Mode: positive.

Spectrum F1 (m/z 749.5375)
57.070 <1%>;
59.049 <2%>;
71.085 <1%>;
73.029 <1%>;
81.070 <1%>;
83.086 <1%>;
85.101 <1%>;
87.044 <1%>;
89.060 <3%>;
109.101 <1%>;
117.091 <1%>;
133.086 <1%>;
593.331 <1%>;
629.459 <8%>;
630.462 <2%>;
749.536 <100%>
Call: [M+Na]+ of C38H78O12; a weak lead is CCCCCCCCCCCCCCCCOCCOCCOCCOCCOCCOCCOCCOCCOCCOCCOCCO or something close to it. Another ion of the same compound would help confirm this. RT = 8.6 min.
Peak assignments: 57.070: C4H9+; 59.049: C3H7O+; 71.085: C5H11+; 73.029: C3H5O2+; 81.070: C6H9+; 83.086: C6H11+; 85.101: C6H13+; 87.044: C4H7O2+; 89.060: C4H9O2+; 109.101: C8H13+; 117.091: C6H13O2+; 133.086: C6H13O3+; 629.459: C33H66NaO9+; 749.536: C38H78NaO12+ precursor

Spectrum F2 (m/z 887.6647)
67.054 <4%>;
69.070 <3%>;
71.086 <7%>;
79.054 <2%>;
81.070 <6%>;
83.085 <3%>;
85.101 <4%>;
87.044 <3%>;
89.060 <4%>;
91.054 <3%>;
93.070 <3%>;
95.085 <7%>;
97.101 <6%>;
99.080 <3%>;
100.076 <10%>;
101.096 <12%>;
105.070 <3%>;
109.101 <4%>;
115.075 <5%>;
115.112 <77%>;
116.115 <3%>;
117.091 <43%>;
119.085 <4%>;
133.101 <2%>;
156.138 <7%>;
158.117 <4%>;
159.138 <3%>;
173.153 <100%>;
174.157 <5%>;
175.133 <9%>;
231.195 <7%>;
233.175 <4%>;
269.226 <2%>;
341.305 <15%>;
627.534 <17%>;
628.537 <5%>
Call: Ion formula probably C46H95O15+. Another ion of the same compound would help confirm this. RT = 8.6 min.
Peak assignments: 71.086: C5H11+; 81.070: C6H9+; 85.101: C6H13+; 89.060: C4H9O2+; 95.085: C7H11+; 97.101: C7H13+; 101.096: C6H13O+; 115.075: C6H11O2+; 115.112: C7H15O+; 117.091: C6H13O2+; 119.085: C9H11+; 173.153: C10H21O2+; 175.133: C9H19O3+; 231.195: C13H27O3+; 233.175: C12H25O4+; 341.305: C21H41O3+

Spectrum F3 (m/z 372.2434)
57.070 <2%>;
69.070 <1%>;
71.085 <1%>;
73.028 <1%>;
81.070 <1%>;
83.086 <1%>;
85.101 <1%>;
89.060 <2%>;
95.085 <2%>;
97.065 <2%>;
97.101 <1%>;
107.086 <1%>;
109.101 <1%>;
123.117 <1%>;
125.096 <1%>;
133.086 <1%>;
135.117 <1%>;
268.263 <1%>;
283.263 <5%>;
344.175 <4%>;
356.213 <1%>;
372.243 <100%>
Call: Small ions: 135.117 C10H15+, 133.086 C6H13O3+, 125.096 C8H13O+, 123.117 C9H15+, 109.101 C8H13+, 107.086 C8H11+, 97.101 C7H13+, 97.065 C6H9O+, 95.085 C7H11+, 89.060 C4H9O2+, 85.101 C6H13+, 83.086 C6H11+, 81.070 C6H9+, 73.028 C3H5O2+, 71.085 C5H11+, 69.070 C5H9+, 57.070 C4H9+. Formula: undetermined. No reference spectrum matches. RT = 8.7 min

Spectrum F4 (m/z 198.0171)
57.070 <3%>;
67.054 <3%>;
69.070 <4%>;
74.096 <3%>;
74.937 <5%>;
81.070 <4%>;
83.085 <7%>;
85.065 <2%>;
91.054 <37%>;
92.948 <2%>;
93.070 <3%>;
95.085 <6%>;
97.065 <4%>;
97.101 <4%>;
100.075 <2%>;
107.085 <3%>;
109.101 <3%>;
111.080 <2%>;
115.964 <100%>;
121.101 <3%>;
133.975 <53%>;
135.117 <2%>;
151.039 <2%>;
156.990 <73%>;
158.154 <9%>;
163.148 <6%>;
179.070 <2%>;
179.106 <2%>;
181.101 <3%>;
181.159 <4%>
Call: Formula: undetermined. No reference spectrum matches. RT = 8.6 min

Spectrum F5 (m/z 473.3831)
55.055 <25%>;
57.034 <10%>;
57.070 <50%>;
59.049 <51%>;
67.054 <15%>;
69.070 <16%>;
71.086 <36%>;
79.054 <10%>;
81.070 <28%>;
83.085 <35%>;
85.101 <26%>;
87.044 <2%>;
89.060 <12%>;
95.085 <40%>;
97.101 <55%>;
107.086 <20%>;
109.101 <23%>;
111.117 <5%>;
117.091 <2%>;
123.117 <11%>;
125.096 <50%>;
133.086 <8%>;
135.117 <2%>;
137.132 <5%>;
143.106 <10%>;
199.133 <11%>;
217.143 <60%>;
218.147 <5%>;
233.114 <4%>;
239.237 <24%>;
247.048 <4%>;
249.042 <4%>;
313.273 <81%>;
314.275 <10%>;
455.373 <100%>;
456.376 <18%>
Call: Ion formula probably C27H53O6+. RT = 8.6 min.
Peak assignments: 55.055: C4H7+; 57.034: C3H5O+; 57.070: C4H9+; 59.049: C3H7O+; 67.054: C5H7+; 69.070: C5H9+; 71.086: C5H11+; 79.054: C6H7+; 81.070: C6H9+; 83.085: C6H11+; 85.101: C6H13+; 95.085: C7H11+; 97.101: C7H13+; 107.086: C8H11+; 109.101: C8H13+; 111.117: C8H15+; 123.117: C9H15+; 125.096: C8H13O+; 137.132: C10H17+; 143.106: C8H15O2+; 199.133: C11H19O3+; 217.143: C11H21O4+; 239.237: C16H31O+; 313.273: C19H37O3+; 455.373: C27H51O5+ (loss of H2O)

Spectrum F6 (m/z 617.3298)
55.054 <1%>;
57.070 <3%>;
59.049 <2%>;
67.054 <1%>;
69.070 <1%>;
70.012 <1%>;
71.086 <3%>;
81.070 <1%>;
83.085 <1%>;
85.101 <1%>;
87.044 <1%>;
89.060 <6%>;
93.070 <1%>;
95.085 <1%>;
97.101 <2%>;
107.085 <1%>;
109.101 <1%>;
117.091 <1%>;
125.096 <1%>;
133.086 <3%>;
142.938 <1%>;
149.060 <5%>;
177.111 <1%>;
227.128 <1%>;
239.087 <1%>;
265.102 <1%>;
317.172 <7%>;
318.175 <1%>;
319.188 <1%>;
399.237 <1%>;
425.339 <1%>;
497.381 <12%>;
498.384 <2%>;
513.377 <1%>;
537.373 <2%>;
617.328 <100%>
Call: Precursor loses SO3 to 537.373. Small ions: 133.086 C6H13O3+, 125.096 C8H13O+, 117.091 C6H13O2+, 109.101 C8H13+, 107.085 C8H11+, 97.101 C7H13+, 95.085 C7H11+, 93.070 C7H9+, 89.060 C4H9O2+, 87.044 C4H7O2+, 85.101 C6H13+, 83.085 C6H11+, 81.070 C6H9+, 71.086 C5H11+, 69.070 C5H9+, 67.054 C5H7+, 59.049 C3H7O+, 57.070 C4H9+, 55.054 C4H7+. Formula: undetermined. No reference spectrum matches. RT = 8.6 min

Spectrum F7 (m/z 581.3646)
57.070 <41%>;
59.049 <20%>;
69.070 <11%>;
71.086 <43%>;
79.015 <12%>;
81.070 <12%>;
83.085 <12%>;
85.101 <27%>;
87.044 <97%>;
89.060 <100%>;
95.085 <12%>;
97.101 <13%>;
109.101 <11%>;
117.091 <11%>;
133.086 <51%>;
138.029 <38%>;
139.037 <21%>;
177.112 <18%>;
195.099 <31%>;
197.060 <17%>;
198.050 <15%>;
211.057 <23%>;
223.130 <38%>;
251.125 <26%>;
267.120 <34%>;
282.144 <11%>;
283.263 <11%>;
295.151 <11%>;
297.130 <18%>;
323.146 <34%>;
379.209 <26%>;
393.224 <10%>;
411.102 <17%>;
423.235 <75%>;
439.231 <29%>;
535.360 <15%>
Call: Ion formula probably C30H54NaO9+. Another ion of the same compound would help confirm this. RT = 8.6 min.
Peak assignments: 57.070: C4H9+; 59.049: C3H7O+; 69.070: C5H9+; 71.086: C5H11+; 79.015: C3H4NaO+; 81.070: C6H9+; 83.085: C6H11+; 85.101: C6H13+; 87.044: C4H7O2+; 89.060: C4H9O2+; 95.085: C7H11+; 97.101: C7H13+; 109.101: C8H13+; 117.091: C6H13O2+; 133.086: C6H13O3+; 139.037: C5H8NaO3+; 177.112: C8H17O4+; 195.099: C9H16NaO3+; 197.060: C13H9O2+; 211.057: C8H12NaO5+; 223.130: C11H20NaO3+; 251.125: C12H20NaO4+; 267.120: C12H20NaO5+; 283.263: C18H35O2+; 295.151: C14H24NaO5+; 297.130: C13H22NaO6+; 323.146: C15H24NaO6+; 379.209: C19H32NaO6+; 393.224: C20H34NaO6+; 423.235: C21H36NaO7+; 439.231: C21H36NaO8+; 535.360: C29H52NaO7+ (loss of CH2O2)

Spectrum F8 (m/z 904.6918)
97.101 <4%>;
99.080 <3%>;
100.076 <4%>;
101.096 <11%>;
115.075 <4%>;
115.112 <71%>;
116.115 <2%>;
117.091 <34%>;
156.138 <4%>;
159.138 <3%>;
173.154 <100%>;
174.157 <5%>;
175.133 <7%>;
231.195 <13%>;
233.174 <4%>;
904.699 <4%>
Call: Ion formula probably C46H98NO15+. Class: Organooxygen compounds. RT = 8.6 min.
Peak assignments: 101.096: C6H13O+; 115.112: C7H15O+; 117.091: C6H13O2+; 156.138: C9H18NO+; 173.154: C10H21O2+; 175.133: C9H19O3+; 231.195: C13H27O3+; 233.174: C12H25O4+; 904.699: C46H98NO15+ precursor
Ranked candidates for C46H94O15 [M+NH4]+: CCCCOCC(C)OCC(C)OCC(C)OCC(C)OCC(C)OCC(C)OCC(C)OCC(C)OCC(C)OCC(C)OCC(C)OCC(C)OCC(C)OCC(C)O 0.43; CCCCOC(C)COC(C)COC(C)COC(C)COC(C)COC(C)COC(C)COC(C)COC(C)COC(C)COC(C)COC(C)COC(C)COC(C)CO 0.09; not listed 0.48

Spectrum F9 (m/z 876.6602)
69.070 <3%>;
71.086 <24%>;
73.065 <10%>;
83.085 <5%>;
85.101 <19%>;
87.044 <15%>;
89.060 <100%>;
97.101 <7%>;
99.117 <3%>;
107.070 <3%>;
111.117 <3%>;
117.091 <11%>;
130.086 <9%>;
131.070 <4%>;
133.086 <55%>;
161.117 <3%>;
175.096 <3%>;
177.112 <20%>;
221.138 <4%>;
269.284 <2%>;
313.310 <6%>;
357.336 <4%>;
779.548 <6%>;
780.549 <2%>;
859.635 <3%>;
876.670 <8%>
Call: [M+NH4]+ of C44H90O15; a weak lead is CCCCCCCCCCCCCCCCOCCOCCOCCOCCOCCOCCOCCOCCOCCOCCOCCOCCOCCOCCO or something close to it. Class: Organooxygen compounds. RT = 8.6 min.
Peak assignments: 71.086: C5H11+; 73.065: C4H9O+; 83.085: C6H11+; 85.101: C6H13+; 87.044: C4H7O2+; 89.060: C4H9O2+; 97.101: C7H13+; 117.091: C6H13O2+; 131.070: C6H11O3+; 133.086: C6H13O3+; 177.112: C8H17O4+; 221.138: C10H21O5+; 313.310: C20H41O2+; 876.670: C44H94NO15+ precursor
Ranked candidates for C44H90O15 [M+NH4]+: CCCCCCCCCCCCCCCCOCCOCCOCCOCCOCCOCCOCCOCCOCCOCCOCCOCCOCCOCCO 0.43; not listed 0.57

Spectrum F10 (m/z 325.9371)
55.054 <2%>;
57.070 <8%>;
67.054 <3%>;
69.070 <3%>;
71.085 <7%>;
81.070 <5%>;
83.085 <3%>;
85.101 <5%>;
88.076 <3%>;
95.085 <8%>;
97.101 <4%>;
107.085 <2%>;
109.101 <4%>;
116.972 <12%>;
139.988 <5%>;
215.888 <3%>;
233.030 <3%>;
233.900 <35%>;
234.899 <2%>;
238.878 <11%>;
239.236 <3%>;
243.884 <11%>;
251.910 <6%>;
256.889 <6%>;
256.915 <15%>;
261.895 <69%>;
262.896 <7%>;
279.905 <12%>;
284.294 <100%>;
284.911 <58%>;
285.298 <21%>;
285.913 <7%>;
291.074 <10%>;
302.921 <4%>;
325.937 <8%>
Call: Likely inorganic or metal-containing ion. RT = 8.7 min

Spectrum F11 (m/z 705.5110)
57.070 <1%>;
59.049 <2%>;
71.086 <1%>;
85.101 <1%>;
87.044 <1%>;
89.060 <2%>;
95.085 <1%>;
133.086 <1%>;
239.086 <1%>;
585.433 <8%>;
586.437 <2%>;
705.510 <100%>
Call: C36H74NaO11+; most likely C36H74O11 as [M+Na]+. No structure assigned. Another ion of the same compound would help confirm this. RT = 8.7 min.
Peak assignments: 57.070: C4H9+; 59.049: C3H7O+; 71.086: C5H11+; 85.101: C6H13+; 87.044: C4H7O2+; 89.060: C4H9O2+; 95.085: C7H11+; 133.086: C6H13O3+; 585.433: C31H62NaO8+; 705.510: C36H74NaO11+ precursor

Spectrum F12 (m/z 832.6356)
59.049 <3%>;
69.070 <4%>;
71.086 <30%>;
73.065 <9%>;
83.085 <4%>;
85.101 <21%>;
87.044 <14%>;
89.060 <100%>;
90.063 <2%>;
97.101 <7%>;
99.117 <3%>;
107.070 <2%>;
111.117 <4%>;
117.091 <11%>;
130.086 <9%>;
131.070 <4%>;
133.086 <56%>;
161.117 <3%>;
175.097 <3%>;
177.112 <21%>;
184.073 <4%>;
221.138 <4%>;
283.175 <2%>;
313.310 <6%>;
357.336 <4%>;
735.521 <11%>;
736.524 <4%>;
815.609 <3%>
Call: [M+NH4]+ of C42H86O14; a weak lead is CCCCCCCCCCCCCCCCOCCOCCOCCOCCOCCOCCOCCOCCOCCOCCOCCOCCOCCO or something close to it. Class: Organooxygen compounds. RT = 8.6 min.
Peak assignments: 71.086: C5H11+; 73.065: C4H9O+; 83.085: C6H11+; 85.101: C6H13+; 87.044: C4H7O2+; 89.060: C4H9O2+; 97.101: C7H13+; 117.091: C6H13O2+; 131.070: C6H11O3+; 133.086: C6H13O3+; 177.112: C8H17O4+; 221.138: C10H21O5+; 313.310: C20H41O2+
Ranked candidates for C42H86O14 [M+NH4]+: CCCCCCCCCCCCCCCCOCCOCCOCCOCCOCCOCCOCCOCCOCCOCCOCCOCCOCCO 0.55; not listed 0.45

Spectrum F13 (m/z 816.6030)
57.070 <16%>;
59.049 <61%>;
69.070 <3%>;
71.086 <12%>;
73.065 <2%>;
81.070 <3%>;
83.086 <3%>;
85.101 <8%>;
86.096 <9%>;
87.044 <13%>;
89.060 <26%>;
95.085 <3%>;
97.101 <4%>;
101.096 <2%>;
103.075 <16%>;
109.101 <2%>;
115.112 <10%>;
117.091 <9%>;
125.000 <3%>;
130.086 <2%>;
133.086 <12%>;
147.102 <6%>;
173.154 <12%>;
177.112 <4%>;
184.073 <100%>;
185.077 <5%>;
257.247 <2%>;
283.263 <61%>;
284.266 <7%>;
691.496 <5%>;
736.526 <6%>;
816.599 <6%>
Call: Small ions: 173.154 C10H21O2+, 147.102 C7H15O3+, 133.086 C6H13O3+, 117.091 C6H13O2+, 115.112 C7H15O+, 103.075 C5H11O2+, 89.060 C4H9O2+, 87.044 C4H7O2+, 86.096 C5H12N+, 85.101 C6H13+, 71.086 C5H11+, 59.049 C3H7O+, 57.070 C4H9+. Formula: undetermined. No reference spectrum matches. RT = 8.7 min

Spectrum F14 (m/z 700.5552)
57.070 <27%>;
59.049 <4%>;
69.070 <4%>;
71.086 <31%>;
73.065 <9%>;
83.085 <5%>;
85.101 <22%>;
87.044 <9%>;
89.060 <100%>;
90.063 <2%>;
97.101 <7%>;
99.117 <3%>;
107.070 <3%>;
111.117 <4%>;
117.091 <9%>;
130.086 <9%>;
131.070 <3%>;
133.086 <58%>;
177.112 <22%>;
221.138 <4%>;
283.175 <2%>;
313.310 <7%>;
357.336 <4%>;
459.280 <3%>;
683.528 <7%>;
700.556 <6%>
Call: [M+NH4]+ of C36H74O11; a weak lead is CCCCCCCCCCCCCCCCOCCOCCOCCOCCOCCOCCOCCOCCOCCOCCO or something close to it. Class: Organooxygen compounds. RT = 8.6 min.
Peak assignments: 57.070: C4H9+; 71.086: C5H11+; 73.065: C4H9O+; 83.085: C6H11+; 85.101: C6H13+; 87.044: C4H7O2+; 89.060: C4H9O2+; 97.101: C7H13+; 117.091: C6H13O2+; 133.086: C6H13O3+; 177.112: C8H17O4+; 221.138: C10H21O5+; 313.310: C20H41O2+; 683.528: C36H75O11+ (loss of NH3); 700.556: C36H78NO11+ precursor
Ranked candidates for C36H74O11 [M+NH4]+: CCCCCCCCCCCCCCCCOCCOCCOCCOCCOCCOCCOCCOCCOCCOCCO 0.40; not listed 0.60

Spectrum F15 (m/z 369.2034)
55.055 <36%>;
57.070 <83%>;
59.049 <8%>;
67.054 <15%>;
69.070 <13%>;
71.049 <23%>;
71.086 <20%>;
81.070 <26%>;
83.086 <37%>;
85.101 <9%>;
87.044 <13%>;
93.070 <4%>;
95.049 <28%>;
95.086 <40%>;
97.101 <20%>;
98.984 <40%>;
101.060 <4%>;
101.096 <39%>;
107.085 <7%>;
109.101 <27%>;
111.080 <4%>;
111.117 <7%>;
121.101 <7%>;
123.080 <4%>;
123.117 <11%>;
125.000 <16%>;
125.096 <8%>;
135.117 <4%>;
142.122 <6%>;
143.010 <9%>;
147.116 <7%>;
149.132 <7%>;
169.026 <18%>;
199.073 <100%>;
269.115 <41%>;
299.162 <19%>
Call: Small ions: 149.132 C11H17+, 147.116 C11H15+, 142.122 C8H16NO+, 125.096 C8H13O+, 123.117 C9H15+, 121.101 C9H13+, 111.117 C8H15+, 109.101 C8H13+, 107.085 C8H11+, 101.096 C6H13O+, 97.101 C7H13+, 95.086 C7H11+, 95.049 C6H7O+, 87.044 C4H7O2+, 85.101 C6H13+, 83.086 C6H11+, 81.070 C6H9+, 71.086 C5H11+, 71.049 C4H7O+, 69.070 C5H9+, 67.054 C5H7+, 59.049 C3H7O+, 57.070 C4H9+, 55.055 C4H7+. Formula candidates: C16H34O7P+, score 0.34; C21H30NaO4+, score 0.13. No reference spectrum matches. RT = 8.5 min

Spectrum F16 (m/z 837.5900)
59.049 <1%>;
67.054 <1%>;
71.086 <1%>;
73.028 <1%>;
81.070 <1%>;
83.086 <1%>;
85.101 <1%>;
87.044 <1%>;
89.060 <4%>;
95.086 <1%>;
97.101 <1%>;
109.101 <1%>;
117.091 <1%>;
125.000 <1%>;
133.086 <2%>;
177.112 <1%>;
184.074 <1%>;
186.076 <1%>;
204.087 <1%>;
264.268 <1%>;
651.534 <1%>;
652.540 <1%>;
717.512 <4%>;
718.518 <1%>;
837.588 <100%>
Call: [M+Na]+ of C42H86O14; a weak lead is CCCCCCCCCCCCCCCCOCCOCCOCCOCCOCCOCCOCCOCCOCCOCCOCCOCCOCCO or something close to it. Another ion of the same compound would help confirm this. RT = 8.6 min.
Peak assignments: 59.049: C3H7O+; 67.054: C5H7+; 71.086: C5H11+; 73.028: C3H5O2+; 81.070: C6H9+; 83.086: C6H11+; 85.101: C6H13+; 87.044: C4H7O2+; 89.060: C4H9O2+; 95.086: C7H11+; 97.101: C7H13+; 109.101: C8H13+; 117.091: C6H13O2+; 133.086: C6H13O3+; 177.112: C8H17O4+; 184.074: C9H12O4+•; 837.588: C42H86NaO14+ precursor

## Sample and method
Source given for the study: built environment
Mass spectrometer: Q Exactive
Study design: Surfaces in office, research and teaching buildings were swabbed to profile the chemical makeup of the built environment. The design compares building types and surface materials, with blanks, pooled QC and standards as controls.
Surface location: floor_addIfOfficeOrLab
Method: C18 positive ESI Q Exactive Plus
Material: metal surface swab
Extract: 50% ethanol
Setting: teaching building
Title: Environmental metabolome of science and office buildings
